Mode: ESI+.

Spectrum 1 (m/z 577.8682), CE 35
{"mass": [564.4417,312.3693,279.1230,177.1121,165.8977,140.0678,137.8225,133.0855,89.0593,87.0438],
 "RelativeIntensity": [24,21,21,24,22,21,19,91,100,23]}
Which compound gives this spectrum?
No confident formula. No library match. It comes off at 8.4 min.

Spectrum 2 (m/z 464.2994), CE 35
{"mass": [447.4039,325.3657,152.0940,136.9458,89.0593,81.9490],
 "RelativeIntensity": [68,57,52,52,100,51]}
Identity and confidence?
Best ion formula, uncertain: C26H42NO6+. Some main peaks are unassigned, so the spectrum may be mixed. The spectrum may be mixed. It comes off at 8.5 min.

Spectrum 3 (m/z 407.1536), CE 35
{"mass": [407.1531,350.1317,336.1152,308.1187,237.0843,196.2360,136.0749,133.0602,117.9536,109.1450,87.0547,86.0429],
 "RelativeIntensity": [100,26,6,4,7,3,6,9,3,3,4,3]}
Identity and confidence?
No confident formula. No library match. It comes off at 8.5 min.

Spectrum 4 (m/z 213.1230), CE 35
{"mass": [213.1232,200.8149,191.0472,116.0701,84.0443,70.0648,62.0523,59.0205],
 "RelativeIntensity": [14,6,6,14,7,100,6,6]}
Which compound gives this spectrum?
Tentatively Pro-Pro, O=C(O)C1CCCN1C(=O)C1CCCN1 or a related isomer (C10H16N2O3, [M+H]+). Likely class: Carboxylic acids and derivatives. Confidence 0.66. It comes off at 8.5 min.
Ranked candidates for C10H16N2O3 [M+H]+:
0.66 Pro-Pro, O=C(O)C1CCCN1C(=O)C1CCCN1
0.34 none of these
Annotated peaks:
213.1232 = C10H17N2O3+ precursor
116.0701 = C5H10NO2+ loss of C5H7NO
84.0443 = C4H6NO+
70.0648 = C4H8N+

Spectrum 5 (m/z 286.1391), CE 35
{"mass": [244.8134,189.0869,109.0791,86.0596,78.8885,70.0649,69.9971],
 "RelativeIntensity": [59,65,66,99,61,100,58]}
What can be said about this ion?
Best ion formula, uncertain: C12H20N3O5+. Confidence 0.52. It comes off at 8.5 min.
Ranked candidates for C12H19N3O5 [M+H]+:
0.42 Glycyl-prolyl-hydroxyproline, NCC(=O)N1CCCC1C(=O)N1CC(O)CC1C(=O)O
0.58 none of these
Annotated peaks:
189.0869 = C7H13N2O4+ loss of C5H7NO
86.0596 = C4H8NO+
70.0649 = C4H8N+

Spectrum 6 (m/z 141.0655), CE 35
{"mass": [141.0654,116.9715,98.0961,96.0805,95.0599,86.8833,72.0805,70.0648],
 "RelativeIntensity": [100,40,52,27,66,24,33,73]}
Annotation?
Ion C6H9N2O2+, likely [M+H]+ of C6H8N2O2; structure open. The spectrum may be mixed. It comes off at 8.5 min.

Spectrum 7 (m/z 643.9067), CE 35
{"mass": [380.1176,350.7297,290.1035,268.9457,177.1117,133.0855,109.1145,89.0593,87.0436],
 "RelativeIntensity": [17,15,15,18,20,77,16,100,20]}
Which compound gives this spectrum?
No confident formula. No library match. The spectrum may be mixed. It comes off at 8.5 min.

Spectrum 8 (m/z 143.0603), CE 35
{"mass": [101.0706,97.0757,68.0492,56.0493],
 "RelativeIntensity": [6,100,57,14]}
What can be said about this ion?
No confident formula. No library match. The spectrum may be mixed. It comes off at 8.6 min.

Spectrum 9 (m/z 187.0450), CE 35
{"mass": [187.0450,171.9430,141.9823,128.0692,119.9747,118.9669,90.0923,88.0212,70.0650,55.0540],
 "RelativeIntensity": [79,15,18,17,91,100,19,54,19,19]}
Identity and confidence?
No confident formula. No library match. It comes off at 8.6 min.

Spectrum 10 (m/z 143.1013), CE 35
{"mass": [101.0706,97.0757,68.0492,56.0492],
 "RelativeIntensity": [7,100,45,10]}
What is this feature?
No confident formula. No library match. The spectrum may be mixed. It comes off at 8.6 min.

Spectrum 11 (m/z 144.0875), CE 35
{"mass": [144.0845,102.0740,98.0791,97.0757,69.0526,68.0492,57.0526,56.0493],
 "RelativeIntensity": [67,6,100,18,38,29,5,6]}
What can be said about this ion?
No confident formula. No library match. The spectrum may be mixed. It comes off at 8.7 min.

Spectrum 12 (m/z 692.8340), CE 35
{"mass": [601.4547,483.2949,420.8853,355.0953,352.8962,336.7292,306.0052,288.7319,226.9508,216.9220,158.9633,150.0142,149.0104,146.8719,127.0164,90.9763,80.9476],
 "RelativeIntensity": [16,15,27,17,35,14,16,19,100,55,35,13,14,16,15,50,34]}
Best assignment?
Reads as inorganic or metal-containing ion. Confidence 0.80. It comes off at 8.7 min.

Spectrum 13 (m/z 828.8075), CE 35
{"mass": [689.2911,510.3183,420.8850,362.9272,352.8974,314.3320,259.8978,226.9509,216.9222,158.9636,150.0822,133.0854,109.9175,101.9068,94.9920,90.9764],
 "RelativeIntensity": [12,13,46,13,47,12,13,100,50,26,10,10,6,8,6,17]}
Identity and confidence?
Likely salt cluster ion: C11H11O22ClNa13+. Confidence 0.66. It comes off at 8.8 min.

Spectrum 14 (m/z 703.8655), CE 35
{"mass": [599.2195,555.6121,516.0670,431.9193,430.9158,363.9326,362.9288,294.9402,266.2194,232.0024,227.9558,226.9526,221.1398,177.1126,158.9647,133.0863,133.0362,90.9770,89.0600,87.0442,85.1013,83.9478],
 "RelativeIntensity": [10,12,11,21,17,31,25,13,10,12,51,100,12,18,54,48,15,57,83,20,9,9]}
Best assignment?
No confident formula. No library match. The spectrum may be mixed. It comes off at 8.9 min.

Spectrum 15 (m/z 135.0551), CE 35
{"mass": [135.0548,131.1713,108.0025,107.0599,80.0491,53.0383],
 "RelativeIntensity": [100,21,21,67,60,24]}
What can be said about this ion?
Ion C7H7N2O+, likely [M+H]+ of C7H6N2O; structure open. Confidence 0.70. It comes off at 9.1 min.
Ranked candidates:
0.10 1,2-dihydropyrrolo[2,3-c]pyridin-3-one, O=C1CNc2cnccc21 as [M+H]+
0.04 3,5-diaminobenzoic acid, Nc1cc(N)cc(C(=O)O)c1 as [M+H-H2O]+
0.04 3-(1-methylimidazol-4-yl)prop-2-ynal, Cn1cnc(C#CC=O)c1 as [M+H]+
0.82 none of these
Annotated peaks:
135.0548 = C7H7N2O+ precursor
107.0599 = C6H7N2+ loss of CO
80.0491 = C5H6N+ loss of C2HNO
53.0383 = C4H5+ loss of C3H2N2O

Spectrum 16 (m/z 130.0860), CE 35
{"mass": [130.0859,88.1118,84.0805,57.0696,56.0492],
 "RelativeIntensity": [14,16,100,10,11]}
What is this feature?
Likely Pipecolic acid, O=C(O)C1CCCCN1 (C6H11NO2, [M+H]+). Likely class: Carboxylic acids and derivatives. Confidence 0.78. The spectrum may be mixed. It comes off at 9.2 min.
Ranked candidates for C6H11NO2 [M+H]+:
0.78 Pipecolic acid, O=C(O)C1CCCCN1
0.22 none of these
Annotated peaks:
130.0859 = C6H12NO2+ precursor
84.0805 = C5H10N+ tetrahydropyridinium (piperidine type)
57.0696 = C4H9+ loss of C2H3NO2
56.0492 = C3H6N+ loss of C3H6O2

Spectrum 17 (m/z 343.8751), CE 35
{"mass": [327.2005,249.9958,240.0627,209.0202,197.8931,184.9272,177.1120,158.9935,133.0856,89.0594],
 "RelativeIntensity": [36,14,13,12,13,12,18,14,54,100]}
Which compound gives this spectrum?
No confident formula. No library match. The spectrum may be mixed. It comes off at 9.2 min.

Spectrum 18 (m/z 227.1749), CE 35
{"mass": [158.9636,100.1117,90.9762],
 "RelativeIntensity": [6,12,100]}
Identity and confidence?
Best ion formula, uncertain: C12H23N2O2+. This spectrum alone may not be enough to confirm it. Some main peaks are unassigned, so the spectrum may be mixed. The spectrum may be mixed. It comes off at 9.3 min.

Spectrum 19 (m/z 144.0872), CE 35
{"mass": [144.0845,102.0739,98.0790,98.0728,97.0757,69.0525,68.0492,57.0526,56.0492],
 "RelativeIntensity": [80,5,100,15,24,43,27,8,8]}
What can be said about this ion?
No confident formula. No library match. It comes off at 9.5 min.

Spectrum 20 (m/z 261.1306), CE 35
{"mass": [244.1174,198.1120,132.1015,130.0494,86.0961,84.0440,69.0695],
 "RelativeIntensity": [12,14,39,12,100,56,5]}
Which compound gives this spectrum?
No confident formula. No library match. The spectrum may be mixed. It comes off at 9.5 min.

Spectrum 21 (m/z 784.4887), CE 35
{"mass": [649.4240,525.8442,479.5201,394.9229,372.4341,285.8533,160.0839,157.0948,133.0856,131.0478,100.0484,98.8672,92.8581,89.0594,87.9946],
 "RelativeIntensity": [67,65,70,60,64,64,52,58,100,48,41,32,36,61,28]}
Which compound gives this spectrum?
Likely HO-PEG17-OH, OCCOCCOCCOCCOCCOCCOCCOCCOCCOCCOCCOCCOCCOCCOCCOCCOCCO (C34H70O18, [M+NH4]+). Some main peaks are unassigned, so the spectrum may be mixed. It comes off at 9.9 min.

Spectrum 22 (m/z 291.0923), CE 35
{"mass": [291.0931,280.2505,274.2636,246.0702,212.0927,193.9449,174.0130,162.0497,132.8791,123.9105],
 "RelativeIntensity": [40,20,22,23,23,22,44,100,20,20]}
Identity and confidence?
Neutral losses: CH3NO to 246.0702, C5H7NO3 to 162.0497. No confident formula. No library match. It comes off at 9.9 min.

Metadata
Source: Homo sapiens
Mass spectrometer: Obitrap ID-X Tribrid
Clinical group: deceased body donor
Time: 219 days post-mortem
Material: tibial bone
Decomposition stage: Skeletonised
Method: HILIC, positive ESI, metabolomics
Title: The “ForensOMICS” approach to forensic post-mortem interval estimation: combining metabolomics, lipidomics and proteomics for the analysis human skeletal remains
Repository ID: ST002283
